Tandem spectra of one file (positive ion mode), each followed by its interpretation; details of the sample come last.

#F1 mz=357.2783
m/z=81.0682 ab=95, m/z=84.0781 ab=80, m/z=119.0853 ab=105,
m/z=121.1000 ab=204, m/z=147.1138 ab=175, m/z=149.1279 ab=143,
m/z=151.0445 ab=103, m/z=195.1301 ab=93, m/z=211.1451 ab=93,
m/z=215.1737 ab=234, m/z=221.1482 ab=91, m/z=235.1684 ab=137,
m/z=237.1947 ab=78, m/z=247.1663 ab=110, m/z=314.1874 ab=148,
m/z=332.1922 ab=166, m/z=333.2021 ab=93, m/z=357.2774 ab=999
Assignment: Ion formula probably C24H37O2+. Elutes at 5.4 min.

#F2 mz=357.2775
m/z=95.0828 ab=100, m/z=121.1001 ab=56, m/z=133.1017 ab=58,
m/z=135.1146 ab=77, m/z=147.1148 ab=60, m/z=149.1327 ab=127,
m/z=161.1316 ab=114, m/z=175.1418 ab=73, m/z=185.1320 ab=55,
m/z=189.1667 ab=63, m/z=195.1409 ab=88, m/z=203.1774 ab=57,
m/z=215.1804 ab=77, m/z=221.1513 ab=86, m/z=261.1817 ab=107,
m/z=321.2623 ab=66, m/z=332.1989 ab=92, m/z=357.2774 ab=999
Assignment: The ion is C24H37O2+. Elutes at 5.4 min.

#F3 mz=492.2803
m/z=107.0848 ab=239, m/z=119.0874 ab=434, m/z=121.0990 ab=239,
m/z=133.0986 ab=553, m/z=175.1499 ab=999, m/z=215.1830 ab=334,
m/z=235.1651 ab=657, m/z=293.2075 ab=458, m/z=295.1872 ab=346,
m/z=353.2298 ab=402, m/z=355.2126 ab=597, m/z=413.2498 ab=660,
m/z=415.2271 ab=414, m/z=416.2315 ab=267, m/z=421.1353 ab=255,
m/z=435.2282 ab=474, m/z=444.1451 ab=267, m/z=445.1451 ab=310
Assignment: Ion formula probably C30H36F2N3O+. A better scan would help confirm this. Elutes at 5.4 min.

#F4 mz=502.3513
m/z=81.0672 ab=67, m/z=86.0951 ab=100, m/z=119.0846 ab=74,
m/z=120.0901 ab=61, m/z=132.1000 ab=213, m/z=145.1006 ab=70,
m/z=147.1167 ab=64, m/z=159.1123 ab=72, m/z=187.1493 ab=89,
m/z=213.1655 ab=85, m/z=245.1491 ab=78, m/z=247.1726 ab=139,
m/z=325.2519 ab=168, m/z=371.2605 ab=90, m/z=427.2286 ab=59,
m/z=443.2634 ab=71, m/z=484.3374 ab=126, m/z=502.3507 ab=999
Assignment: Ion formula probably C30H48NO5+. Elutes at 5.4 min.

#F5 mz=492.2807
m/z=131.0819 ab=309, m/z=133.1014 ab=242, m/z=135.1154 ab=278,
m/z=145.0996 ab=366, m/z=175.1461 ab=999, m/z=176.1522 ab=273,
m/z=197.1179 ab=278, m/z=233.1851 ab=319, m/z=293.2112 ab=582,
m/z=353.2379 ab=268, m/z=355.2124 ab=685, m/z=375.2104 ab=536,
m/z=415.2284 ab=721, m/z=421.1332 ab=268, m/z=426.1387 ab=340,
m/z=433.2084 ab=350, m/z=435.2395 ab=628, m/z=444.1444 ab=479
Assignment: The ion is C23H42NO10+. A better scan would help confirm this. Elutes at 5.4 min.

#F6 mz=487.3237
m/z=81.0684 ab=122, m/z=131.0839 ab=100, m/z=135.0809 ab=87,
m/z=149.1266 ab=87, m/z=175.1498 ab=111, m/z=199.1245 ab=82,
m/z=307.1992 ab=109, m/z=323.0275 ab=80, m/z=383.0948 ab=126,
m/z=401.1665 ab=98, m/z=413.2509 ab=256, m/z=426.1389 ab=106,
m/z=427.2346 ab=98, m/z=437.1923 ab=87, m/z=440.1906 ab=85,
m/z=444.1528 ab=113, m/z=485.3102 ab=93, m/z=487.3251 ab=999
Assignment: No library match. No formula scored well. Low-mass fragments fit 149.1266 C6H17N2O2+, 131.0839 C10H11+. Elutes at 5.4 min.

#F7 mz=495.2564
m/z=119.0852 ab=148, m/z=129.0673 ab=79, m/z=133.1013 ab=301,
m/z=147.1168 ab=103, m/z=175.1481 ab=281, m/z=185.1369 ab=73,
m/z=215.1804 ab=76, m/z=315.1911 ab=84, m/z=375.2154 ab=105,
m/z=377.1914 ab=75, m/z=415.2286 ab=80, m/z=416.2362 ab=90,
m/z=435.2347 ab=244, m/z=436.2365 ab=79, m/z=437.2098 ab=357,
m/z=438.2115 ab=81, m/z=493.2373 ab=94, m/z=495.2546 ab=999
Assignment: Ion formula probably C26H39O9+. Elutes at 5.4 min.

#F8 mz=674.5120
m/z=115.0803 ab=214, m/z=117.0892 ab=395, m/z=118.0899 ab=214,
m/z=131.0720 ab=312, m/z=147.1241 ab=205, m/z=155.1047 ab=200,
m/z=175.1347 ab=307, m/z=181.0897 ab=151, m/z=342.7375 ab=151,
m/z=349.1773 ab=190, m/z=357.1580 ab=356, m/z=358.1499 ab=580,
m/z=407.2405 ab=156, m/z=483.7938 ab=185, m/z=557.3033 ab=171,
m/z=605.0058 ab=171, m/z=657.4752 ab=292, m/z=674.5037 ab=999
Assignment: Ion formula probably C44H68NO4+. Another ion of the same compound would help confirm this. Elutes at 5.4 min.

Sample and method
Source: Homo sapiens
MS platform: maXis impact HD
Material: stool (fecal swab)
Extract: 90% ethanol-water
Method: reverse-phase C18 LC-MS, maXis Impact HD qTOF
Dataset: American Gut Phase 1 - Metabolomics
Accession: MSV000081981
